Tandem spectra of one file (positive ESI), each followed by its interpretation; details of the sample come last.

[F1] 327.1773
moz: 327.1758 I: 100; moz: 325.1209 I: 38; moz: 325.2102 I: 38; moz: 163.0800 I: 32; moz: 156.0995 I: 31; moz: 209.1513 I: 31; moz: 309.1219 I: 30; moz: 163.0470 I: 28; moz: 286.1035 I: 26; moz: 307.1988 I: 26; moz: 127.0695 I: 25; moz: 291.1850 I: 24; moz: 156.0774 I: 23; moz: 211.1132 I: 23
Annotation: Tentative composition C15H28NaO6+. Another ion of the same compound would help confirm this. Some main peaks are unassigned, so the spectrum may be mixed. Eluted at 225 s.

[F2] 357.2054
moz: 179.1055 I: 100 ann: C11H15O2+; moz: 180.1103 I: 15; moz: 161.0951 I: 12 ann: C11H13O+; moz: 181.1142 I: 3; moz: 355.2626 I: 3
Annotation: Tentative composition C22H29O4+. Eluted at 284 s.

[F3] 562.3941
moz: 473.3108 I: 100 ann: C25H45O8+; moz: 201.1130 I: 49 ann: C10H17O4+; moz: 255.1999 I: 40; moz: 474.3120 I: 36; moz: 327.2519 I: 33 ann: C19H35O4+; moz: 545.3696 I: 31 ann: C29H53O9+; moz: 345.2621 I: 27 ann: C19H37O5+; moz: 401.2214 I: 26; moz: 273.2092 I: 20; moz: 129.0552 I: 18 ann: C6H9O3+; moz: 329.1556 I: 18; moz: 183.0968 I: 16; moz: 559.3885 I: 11; moz: 560.3801 I: 10
Annotation: Tentative composition C29H56NO9+. Eluted at 417 s.

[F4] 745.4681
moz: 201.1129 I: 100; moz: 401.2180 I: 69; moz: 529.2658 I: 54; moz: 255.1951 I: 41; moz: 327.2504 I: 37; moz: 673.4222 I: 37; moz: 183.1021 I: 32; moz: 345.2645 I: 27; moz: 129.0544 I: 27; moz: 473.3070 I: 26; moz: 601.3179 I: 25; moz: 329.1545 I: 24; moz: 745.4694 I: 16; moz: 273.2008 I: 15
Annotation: Candidate ion formulas, none certain: C39H69O13+ (score 0.22, explains 96%). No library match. Eluted at 437 s.

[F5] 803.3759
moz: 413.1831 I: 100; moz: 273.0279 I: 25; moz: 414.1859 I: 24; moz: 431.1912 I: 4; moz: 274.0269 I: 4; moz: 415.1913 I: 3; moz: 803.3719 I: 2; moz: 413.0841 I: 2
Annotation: Tentative composition C44H62NaO8P2+. Eluted at 445 s.

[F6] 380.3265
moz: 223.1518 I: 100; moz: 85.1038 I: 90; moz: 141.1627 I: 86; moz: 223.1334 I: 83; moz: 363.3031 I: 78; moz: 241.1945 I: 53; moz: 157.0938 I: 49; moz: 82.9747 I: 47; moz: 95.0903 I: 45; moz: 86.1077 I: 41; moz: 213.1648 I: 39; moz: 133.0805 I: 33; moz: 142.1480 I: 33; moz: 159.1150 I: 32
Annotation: Neutral losses: NH3 to 363.3031. By mass alone: 141.1627 C10H21+. Formula: undetermined. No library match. Eluted at 493 s.

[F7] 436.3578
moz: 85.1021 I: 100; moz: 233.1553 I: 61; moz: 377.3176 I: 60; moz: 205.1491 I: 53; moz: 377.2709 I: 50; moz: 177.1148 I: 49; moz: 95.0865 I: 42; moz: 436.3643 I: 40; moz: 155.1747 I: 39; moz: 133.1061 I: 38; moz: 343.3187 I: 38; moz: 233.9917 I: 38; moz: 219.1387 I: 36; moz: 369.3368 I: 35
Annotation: By mass alone: 95.0865 C7H11+, 85.1021 C6H13+. Formula: undetermined. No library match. Eluted at 500 s.

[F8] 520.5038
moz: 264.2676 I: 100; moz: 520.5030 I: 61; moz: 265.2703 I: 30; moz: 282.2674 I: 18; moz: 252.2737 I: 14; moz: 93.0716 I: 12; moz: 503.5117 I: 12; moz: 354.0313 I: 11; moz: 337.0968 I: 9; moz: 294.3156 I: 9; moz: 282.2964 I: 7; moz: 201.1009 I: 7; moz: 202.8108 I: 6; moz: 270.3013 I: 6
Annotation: By mass alone: 93.0716 C7H9+. Candidate ion formulas, none certain: C34H66NO2+ (score 0.20, explains 35%). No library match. Eluted at 593 s.

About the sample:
Organism: Homo sapiens
MS platform: maXis
This injection: extract: 80% methanol; method: reverse phase C18, positive ESI, maXis II; clinical group: deceased; treatment: decomposition of donor body outdoors; material: skin swab
Project: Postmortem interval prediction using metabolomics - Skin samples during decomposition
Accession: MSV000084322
